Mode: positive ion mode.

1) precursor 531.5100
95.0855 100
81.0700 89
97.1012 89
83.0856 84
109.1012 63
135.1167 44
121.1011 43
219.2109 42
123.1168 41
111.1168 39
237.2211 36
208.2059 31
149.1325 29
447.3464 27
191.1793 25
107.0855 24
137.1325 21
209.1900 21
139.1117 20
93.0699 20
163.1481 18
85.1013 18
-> Tentative formulas, best first: C31H67N2O4+ 0.12. Fragments with one fitting formula: 163.1481 C12H19+, 149.1325 C11H17+, 137.1325 C10H17+, 111.1168 C8H15+, 109.1012 C8H13+, 107.0855 C8H11+, 97.1012 C7H13+, 95.0855 C7H11+, 93.0699 C7H9+, 85.1013 C6H13+, 83.0856 C6H11+, 81.0700 C6H9+. Elutes at 9.2 min.

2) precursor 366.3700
97.1012 100 C7H13+
83.0856 70 C6H11+
111.1168 55 C8H15+
85.1012 30 C6H13+
125.1324 19 C9H17+
81.0700 8 C6H9+
98.1045 8
95.0855 7 C7H11+
112.1201 5
84.0889 5
139.1478 4 C10H19+
366.3739 4 C24H48NO+ (precursor)
-> Best ion formula, uncertain: C24H48NO+. Estimated probability 0.79. Elutes at 9.1 min.

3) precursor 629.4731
629.4727 100 C37H66NaO6+ (precursor)
612.6083 41
319.2239 19 C18H32NaO3+
255.2316 16 C16H31O2+
262.2529 11
95.0855 11 C7H11+
390.3738 10
81.0701 9 C6H9+
317.2086 9 C18H30NaO3+
264.2688 7
121.1013 7
83.0857 7 C6H11+
93.0699 7 C7H9+
291.1929 7 C16H28NaO3+
97.1011 6 C7H13+
613.6083 5
375.2575 5
109.1013 4 C8H13+
135.1171 4
293.2088 4 C16H30NaO3+
345.2387 4 C20H34NaO3+
79.0544 4 C6H7+
-> The ion is C37H66NaO6+. Class: Glycerolipids. Estimated probability 0.97. Elutes at 9.1 min.

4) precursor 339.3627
97.1012 100 C7H13+
83.0856 84 C6H11+
85.1012 59 C6H13+
111.1168 51 C8H15+
95.0855 24 C7H11+
81.0700 21 C6H9+
298.2728 17
109.1022 16 C8H13+
125.1325 13 C9H17+
98.1044 11
135.1165 9
123.1168 8
121.1022 7
280.2679 6
84.0897 6
299.2989 6
112.1212 6
93.0707 6
324.2585 5
86.1052 5
163.1501 5
107.0867 4
-> C23H47O+; most likely C23H46O as [M+H]+. No structure assigned. Estimated probability 0.84. Elutes at 9.3 min.

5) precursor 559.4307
81.0700 100 C6H9+
95.0855 82 C7H11+
109.1012 76 C8H13+
121.1012 67
83.0857 55 C6H11+
97.1012 47 C7H13+
123.1180 46
93.0707 42 C7H9+
135.1182 34
107.0866 30
119.0867 29
133.1025 29
283.2301 28
149.1341 27
311.2612 26
305.2135 25
79.0549 23 C6H7+
147.1183 16
111.1174 14 C8H15+
217.1976 14
85.0768 12
333.2415 12
-> C33H60NaO5+; most likely C33H60O5 as [M+Na]+. No structure assigned. Estimated probability 0.89. Elutes at 9.5 min.

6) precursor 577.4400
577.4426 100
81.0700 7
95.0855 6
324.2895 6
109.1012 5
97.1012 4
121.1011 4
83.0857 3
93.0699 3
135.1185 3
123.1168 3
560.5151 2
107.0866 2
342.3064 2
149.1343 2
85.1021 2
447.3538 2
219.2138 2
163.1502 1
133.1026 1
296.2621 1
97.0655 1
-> Fragments with one fitting formula: 109.1012 C8H13+, 97.1012 C7H13+, 97.0655 C6H9O+, 95.0855 C7H11+, 93.0699 C7H9+, 85.1021 C6H13+, 83.0857 C6H11+, 81.0700 C6H9+. Elutes at 9.4 min.

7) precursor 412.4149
412.4146 100 C26H54NO2+ (precursor)
395.3966 50
394.4046 18 C26H52NO+ (loss of H2O)
95.0854 18 C7H11+
396.3917 18
85.1012 14 C6H13+
81.0700 12 C6H9+
109.1011 10 C8H13+
97.1011 10 C7H13+
83.0857 6 C6H11+
123.1182 5
111.1181 5
254.2875 4
259.2193 3
395.3397 2
-> Best ion formula, uncertain: C26H54NO2+. Estimated probability 0.59. Elutes at 9.4 min.
Structure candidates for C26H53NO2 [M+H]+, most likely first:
NAE 24:0, CCCCCCCCCCCCCCCCCCCCCCCC(=O)NCCO: 25%
other: 75%

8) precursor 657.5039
657.5050 100 C39H70NaO6+ (precursor)
345.2411 12
347.2572 7
319.2307 6
291.1970 4 C18H27O3+
81.0709 4 C6H9+
281.2508 2
95.0863 2 C7H11+
83.0861 2 C6H11+
401.2741 2
320.2313 2
123.1180 1
135.1179 1
289.1810 1 C18H25O3+
93.0705 1 C7H9+
85.0766 1
346.2480 1
375.2551 1 C23H35O4+
85.1016 1 C6H13+
447.3539 1
403.2852 1 C25H39O4+
376.2939 1
-> Best ion formula, uncertain: C39H70NaO6+. Elutes at 9.4 min.

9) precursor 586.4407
474.3128 100 C28H45NO3P+
418.2504 58 C24H37NO3P+
362.1879 43 C20H29NO3P+
530.3753 42 C32H53NO3P+ (loss of C4H8)
475.3162 36
586.4434 28 C36H61NO3P+ (precursor)
306.1247 22 C16H21NO3P+
419.2537 19
531.3785 18
363.1917 10
282.1613 4
307.1272 4
226.0988 4
-> C36H61NO3P+; most likely C36H60NO3P as [M+H]+. No structure assigned. Class: Benzene and substituted derivatives. Estimated probability 0.83. Elutes at 9.5 min.
Structure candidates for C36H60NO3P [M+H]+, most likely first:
CCCCN(CCCC)P(=O)(Oc1ccc(C(C)(C)C)cc1C(C)(C)C)Oc1ccc(C(C)(C)C)cc1C(C)(C)C (in silico): 11%
CC(C)(C)c1cc(C(C)(C)C)c(OP(N)(=O)Oc2c(C(C)(C)C)cc(C(C)(C)C)cc2C(C)(C)C)c(C(C)(C)C)c1 (in silico): 3%
other: 86%

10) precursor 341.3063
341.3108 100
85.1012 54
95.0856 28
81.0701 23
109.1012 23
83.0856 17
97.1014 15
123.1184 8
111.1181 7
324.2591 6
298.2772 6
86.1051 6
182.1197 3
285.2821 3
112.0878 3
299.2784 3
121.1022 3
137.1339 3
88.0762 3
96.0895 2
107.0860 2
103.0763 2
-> Tentative formulas, best first: C21H41O3+ 0.47. Fragments with one fitting formula: 109.1012 C8H13+, 97.1014 C7H13+, 95.0856 C7H11+, 85.1012 C6H13+, 83.0856 C6H11+, 81.0701 C6H9+. Elutes at 9.2 min.

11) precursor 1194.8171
219.1743 100 C15H23O+
563.2270 58
163.1116 42 C11H15O+
619.2896 28
675.3524 26 C40H51O9+
107.0490 24 C7H7O+ hydroxybenzyl
731.4150 23 C44H59O9+
564.2303 19
729.2903 15 C41H45O12+
220.1776 14
205.1222 12 C13H17O2+
149.0596 12 C9H9O2+
676.3554 11
415.1749 11 C23H27O7+
620.2933 11
83.0492 11 C5H7O+
732.4180 10
785.3527 7 C45H53O12+
787.4786 7 C48H67O9+
730.2939 6
471.2372 4 C27H35O7+
164.1151 4
-> [M+NH4]+ of C73H108O12, probably Antioxidant 1010, CC(C)(C)c1cc(CCC(=O)OCC(COC(=O)CCc2cc(C(C)(C)C)c(O)c(C(C)(C)C)c2)(COC(=O)CCc2cc(C(C)(C)C)c(O)c(C(C)(C)C)c2)COC(=O)CCc2cc(C(C)(C)C)c(O)c(C(C)(C)C)c2)cc(C(C)(C)C)c1O. Estimated probability 0.84. Elutes at 9.3 min.
Structure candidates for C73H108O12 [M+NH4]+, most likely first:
Antioxidant 1010, CC(C)(C)c1cc(CCC(=O)OCC(COC(=O)CCc2cc(C(C)(C)C)c(O)c(C(C)(C)C)c2)(COC(=O)CCc2cc(C(C)(C)C)c(O)c(C(C)(C)C)c2)COC(=O)CCc2cc(C(C)(C)C)c(O)c(C(C)(C)C)c2)cc(C(C)(C)C)c1O: 84%
other: 16%

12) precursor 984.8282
85.1012 100 C6H13+
117.0910 47 C6H13O2+
97.1021 22 C7H13+
447.3466 21 C28H47O4+
369.3732 19 C24H49O2+
111.1168 18 C8H15+
313.2722 18 C19H37O3+
99.1168 17 C7H15+
311.3295 15 C21H43O+
83.0863 14 C6H11+
253.2923 10
369.1886 10 C19H29O7+
127.1496 10
113.1336 9
175.1353 9
141.1654 7
448.3580 7 C31H46NO+
101.0971 7 C6H13O+
312.3355 4
-> C54H114NO13+; most likely C54H110O13 as [M+NH4]+. No structure assigned. Estimated probability 0.81. Elutes at 9.5 min.
Structure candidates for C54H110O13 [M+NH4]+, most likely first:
CCCCCCCCCCCCCCCCCCOCC(C)OCC(C)OCC(C)OCC(C)OCC(C)OCC(C)OCC(C)OCC(C)OCC(C)OCC(C)OCC(C)OCC(C)O (in silico): 16%
other: 84%

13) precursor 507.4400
97.1012 100 C7H13+
95.0855 99 C7H11+
81.0700 96 C6H9+
135.1167 94
83.0856 92 C6H11+
121.1011 87
109.1012 58 C8H13+
217.1952 50 C16H25+
191.1794 46 C14H23+
219.2109 45 C16H27+
111.0804 44 C7H11O+
447.3466 42
149.1324 41 C11H17+
111.1180 40
107.0854 37 C8H11+
237.2213 37 C16H29O+
123.1167 37
192.1827 36
93.0699 36 C7H9+
235.2093 31
85.1013 30 C6H13+
209.1899 30 C14H25O+
-> C32H59O4+; most likely C32H60O5 as [M+H-H2O]+. No structure assigned. Estimated probability 0.85. Elutes at 9.2 min.

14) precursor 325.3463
97.1012 100 C7H13+
83.0856 80 C6H11+
111.1168 50 C8H15+
85.1012 37 C6H13+
95.0855 14 C7H11+
125.1324 13 C9H17+
81.0700 12 C6H9+
285.2776 10
98.1055 9
109.1010 7 C8H13+
84.0890 5
284.2990 4
123.1168 4
135.1169 4
112.1202 4
-> A weak lead: FOH 22:1, C22H44O, [M+H]+. Estimated probability 0.53. Elutes at 9.2 min.

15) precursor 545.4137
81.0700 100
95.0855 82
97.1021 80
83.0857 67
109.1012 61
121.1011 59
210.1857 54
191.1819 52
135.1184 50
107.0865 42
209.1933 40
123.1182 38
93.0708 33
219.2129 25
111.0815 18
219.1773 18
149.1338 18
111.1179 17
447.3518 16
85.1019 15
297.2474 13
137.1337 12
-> Fragments with one fitting formula: 111.0815 C7H11O+, 109.1012 C8H13+, 107.0865 C8H11+, 97.1021 C7H13+, 95.0855 C7H11+, 93.0708 C7H9+, 85.1019 C6H13+, 83.0857 C6H11+, 81.0700 C6H9+. Elutes at 9.2 min.

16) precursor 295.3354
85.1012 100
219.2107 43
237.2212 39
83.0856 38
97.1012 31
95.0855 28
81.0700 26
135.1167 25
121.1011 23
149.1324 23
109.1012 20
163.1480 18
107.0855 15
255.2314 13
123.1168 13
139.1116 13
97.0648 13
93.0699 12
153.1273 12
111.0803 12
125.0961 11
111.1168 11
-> Fragments with one fitting formula: 111.1168 C8H15+, 97.1012 C7H13+, 95.0855 C7H11+, 93.0699 C7H9+, 85.1012 C6H13+, 83.0856 C6H11+, 81.0700 C6H9+. Elutes at 9.3 min.

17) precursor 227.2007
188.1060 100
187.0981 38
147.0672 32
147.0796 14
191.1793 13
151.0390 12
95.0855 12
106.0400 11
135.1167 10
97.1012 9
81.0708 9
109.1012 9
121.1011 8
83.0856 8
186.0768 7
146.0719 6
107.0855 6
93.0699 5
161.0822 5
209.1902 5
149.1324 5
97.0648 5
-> The ion is C14H27O2+. Much of the strong signal is not assigned to this ion. Elutes at 9.5 min.

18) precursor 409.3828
409.3829 100 C30H49+ (precursor)
95.0855 83 C7H11+
109.1012 76 C8H13+
81.0700 69 C6H9+
123.1168 46
135.1167 41
121.1012 39
149.1325 38 C11H17+
137.1324 33 C10H17+
107.0855 32 C8H11+
189.1637 29 C14H21+
161.1326 28 C12H17+
191.1795 27 C14H23+
163.1480 27 C12H19+
175.1481 24 C13H19+
177.1638 22 C13H21+
147.1169 22 C11H15+
119.0856 21 C9H11+
217.1953 20 C16H25+
231.2108 20 C17H27+
133.1011 20 C10H13+
203.1826 19
-> The ion is C30H49+. A better scan would help confirm this. Estimated probability 0.98. Elutes at 9.3 min.

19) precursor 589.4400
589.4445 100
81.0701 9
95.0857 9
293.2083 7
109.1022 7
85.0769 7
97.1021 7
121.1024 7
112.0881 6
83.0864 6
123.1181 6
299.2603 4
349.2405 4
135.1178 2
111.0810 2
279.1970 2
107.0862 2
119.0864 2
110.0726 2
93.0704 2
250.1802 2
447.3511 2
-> Fragments with one fitting formula: 119.0864 C9H11+, 111.0810 C7H11O+, 107.0862 C8H11+, 97.1021 C7H13+, 95.0857 C7H11+, 93.0704 C7H9+, 85.0769 C4H9N2+, 83.0864 C6H11+, 81.0701 C6H9+. Elutes at 9.3 min.

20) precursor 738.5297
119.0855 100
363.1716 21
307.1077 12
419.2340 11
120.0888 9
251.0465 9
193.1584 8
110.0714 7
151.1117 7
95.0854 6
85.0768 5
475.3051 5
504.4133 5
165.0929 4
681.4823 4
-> Fragments with one fitting formula: 119.0855 C9H11+, 95.0854 C7H11+, 85.0768 C4H9N2+. Elutes at 9.2 min.

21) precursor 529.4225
529.4227 100 C32H58NaO4+ (precursor)
97.1012 24 C7H13+
81.0700 22 C6H9+
95.0855 22 C7H11+
83.0857 20 C6H11+
109.1012 17 C8H13+
135.1167 12
121.1011 12
219.2109 10 C16H27+
123.1168 10
149.1327 9 C11H17+
111.1167 9 C8H15+
237.2215 8 C16H29O+
107.0855 7 C8H11+
85.1012 6 C6H13+
447.3468 6
93.0699 6 C7H9+
191.1796 5 C14H23+
137.1342 5
163.1484 5 C12H19+
139.1115 4 C9H15O+
119.0859 4 C9H11+
-> Best ion formula, uncertain: C32H58NaO4+. Estimated probability 0.68. Elutes at 9.2 min.

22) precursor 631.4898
631.4904 100 C37H68NaO6+ (precursor)
321.2397 11 C18H34NaO3+
319.2239 8 C18H32NaO3+
613.6123 5
612.6069 5
293.2081 5 C16H30NaO3+
377.2654 4 C21H38NaO4+
81.0700 3 C6H9+
375.2504 3 C21H36NaO4+
95.0857 3 C7H11+
322.2423 3
264.2686 2
614.6103 2
109.1013 2 C8H13+
83.0856 2 C6H11+
390.3741 2
121.1011 2
376.2610 2
93.0707 2 C7H9+
347.2609 1
97.1021 1 C7H13+
311.2619 1
-> Best ion formula, uncertain: C37H68NaO6+. Elutes at 9.3 min.

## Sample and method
Organisms in the study include: Homo sapiens, Propionibacterium acnes
MS platform: Q Exactive
Preparation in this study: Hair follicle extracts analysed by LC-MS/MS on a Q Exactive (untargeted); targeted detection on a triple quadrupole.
Data set: hair follicles propimycin detection
